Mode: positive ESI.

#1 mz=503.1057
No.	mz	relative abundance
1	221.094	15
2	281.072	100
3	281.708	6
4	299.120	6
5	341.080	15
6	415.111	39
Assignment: Likely siloxane background ion. A better scan would help confirm this. Estimated probability 0.93. It comes off at 54.8 min.

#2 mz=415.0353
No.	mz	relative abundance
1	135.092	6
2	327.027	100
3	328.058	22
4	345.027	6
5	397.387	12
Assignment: Likely inorganic or metal-containing ion. A better scan would help confirm this. Estimated probability 0.78. It comes off at 54.9 min.

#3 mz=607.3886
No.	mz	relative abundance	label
1	383.140	5	C22H24O4P+
2	439.203	35	C26H32O4P+
3	495.264	100	C30H40O4P+
4	551.327	15	C34H48O4P+
Assignment: Likely formula C38H55O4P ([M+H]+, ion C38H56O4P+). Likely class: Organic phosphoric acids and derivatives. Estimated probability 0.88. It comes off at 54.9 min.
Ranked candidates for C38H55O4P [M+H]+: CC(C)(C)c1ccc(OP(=O)(Oc2ccc(C(C)(C)C)cc2C(C)(C)C)Oc2ccc(C(C)(C)C)cc2C(C)(C)C)cc1 (in silico) (0.16); (2-tert-butylphenyl) bis(2,4-ditert-butylphenyl) phosphate, CC(C)(C)c1ccc(OP(=O)(Oc2ccccc2C(C)(C)C)Oc2ccc(C(C)(C)C)cc2C(C)(C)C)c(C(C)(C)C)c1 (0.04); none of these (0.80)

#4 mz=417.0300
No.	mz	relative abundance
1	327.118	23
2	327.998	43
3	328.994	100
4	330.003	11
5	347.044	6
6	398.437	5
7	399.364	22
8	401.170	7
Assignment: Likely inorganic or metal-containing ion. A better scan would help confirm this. Estimated probability 0.78. It comes off at 55.0 min.

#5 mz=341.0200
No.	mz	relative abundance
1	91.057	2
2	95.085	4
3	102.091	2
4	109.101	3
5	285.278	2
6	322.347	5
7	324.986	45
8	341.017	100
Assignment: Low-mass fragments fit 109.101 C8H13+, 95.085 C7H11+. Tentative formulas, best first: C15H18BrO2S+ 0.12. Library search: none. It comes off at 55.0 min.

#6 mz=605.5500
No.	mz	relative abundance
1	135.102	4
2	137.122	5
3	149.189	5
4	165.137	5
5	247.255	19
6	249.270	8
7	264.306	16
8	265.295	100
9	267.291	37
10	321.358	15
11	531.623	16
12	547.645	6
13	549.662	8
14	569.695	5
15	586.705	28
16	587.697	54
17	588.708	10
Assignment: Ion formula probably C39H73O4+. A better scan would help confirm this. It comes off at 55.1 min.

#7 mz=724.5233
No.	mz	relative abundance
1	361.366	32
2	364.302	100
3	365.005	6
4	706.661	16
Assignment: The ion is C41H75NO7P+. Likely class: Glycerophospholipids. A better scan would help confirm this. Estimated probability 0.95. It comes off at 55.3 min.

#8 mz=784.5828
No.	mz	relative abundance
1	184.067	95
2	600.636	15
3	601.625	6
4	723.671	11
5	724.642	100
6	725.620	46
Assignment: Ion formula probably C44H83NO8P+. Much of the strong signal is not assigned to this ion. It comes off at 55.6 min.

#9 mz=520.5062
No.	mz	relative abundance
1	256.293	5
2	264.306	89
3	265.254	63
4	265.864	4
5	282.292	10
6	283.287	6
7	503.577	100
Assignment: The ion is C34H66NO2+. A better scan would help confirm this. Much of the strong signal is not assigned to this ion. It comes off at 55.8 min.

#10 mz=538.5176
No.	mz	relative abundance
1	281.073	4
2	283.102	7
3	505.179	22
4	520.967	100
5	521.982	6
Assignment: Ion formula probably C34H68NO3+. A better scan would help confirm this. Much of the strong signal is not assigned to this ion. It comes off at 55.9 min.

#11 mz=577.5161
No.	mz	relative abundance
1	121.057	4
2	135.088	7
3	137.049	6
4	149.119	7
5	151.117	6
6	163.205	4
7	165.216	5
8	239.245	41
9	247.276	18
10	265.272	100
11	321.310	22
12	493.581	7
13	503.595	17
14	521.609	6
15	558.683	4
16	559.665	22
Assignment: The ion is C37H69O4+. A better scan would help confirm this. It comes off at 56.1 min.

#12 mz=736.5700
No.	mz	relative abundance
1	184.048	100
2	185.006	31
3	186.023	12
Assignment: Ion formula probably C43H78NO8+. A better scan would help confirm this. Much of the strong signal is not assigned to this ion. It comes off at 56.2 min.

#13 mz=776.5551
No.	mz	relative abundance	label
1	184.042	4
2	387.359	39	C27H47O+
3	390.297	100	C24H40NO3+
4	391.007	6
5	591.633	5
6	635.651	6
7	718.659	4
8	758.650	18
Assignment: Tentatively the lipid PE 40:5 (C45H80NO8P, [M+H-H2O]+). Estimated probability 0.70. It comes off at 56.3 min.

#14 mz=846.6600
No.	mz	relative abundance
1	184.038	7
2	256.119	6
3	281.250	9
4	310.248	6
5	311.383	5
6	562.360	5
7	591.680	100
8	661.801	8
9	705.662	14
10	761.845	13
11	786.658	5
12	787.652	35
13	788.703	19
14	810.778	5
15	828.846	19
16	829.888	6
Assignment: Ion formula probably C54H88NO6+. A better scan would help confirm this. Much of the strong signal is not assigned to this ion. It comes off at 56.3 min.

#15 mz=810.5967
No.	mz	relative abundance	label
1	184.014	100	C7H7NO3P+
2	750.634	13
3	751.644	18
Assignment: Likely formula C46H84NO8P ([M+H]+, ion C46H85NO8P+). A better scan would help confirm this. Estimated probability 0.82. It comes off at 56.3 min.

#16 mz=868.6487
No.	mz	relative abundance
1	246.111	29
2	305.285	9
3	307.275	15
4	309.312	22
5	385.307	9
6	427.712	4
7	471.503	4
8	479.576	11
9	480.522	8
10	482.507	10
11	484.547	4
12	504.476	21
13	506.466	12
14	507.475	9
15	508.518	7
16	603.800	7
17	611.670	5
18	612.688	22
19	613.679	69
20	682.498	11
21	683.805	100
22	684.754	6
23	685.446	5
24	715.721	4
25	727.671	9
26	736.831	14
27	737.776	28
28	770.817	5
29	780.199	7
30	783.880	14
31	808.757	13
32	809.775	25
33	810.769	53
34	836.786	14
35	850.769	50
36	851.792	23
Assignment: Ion formula probably C54H87NNaO6+. This ion alone may not settle the call. Much of the strong signal is not assigned to this ion. It comes off at 56.4 min.

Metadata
Sample origin: Homo sapiens
Instrument: LTQ Orbitrap Velos
Run details: method: lipidomics LC-MS/MS, HSST3 column, positive mode; time: 36 h; material: primary lung fibroblasts; treatment: icMERS-CoV infection
Data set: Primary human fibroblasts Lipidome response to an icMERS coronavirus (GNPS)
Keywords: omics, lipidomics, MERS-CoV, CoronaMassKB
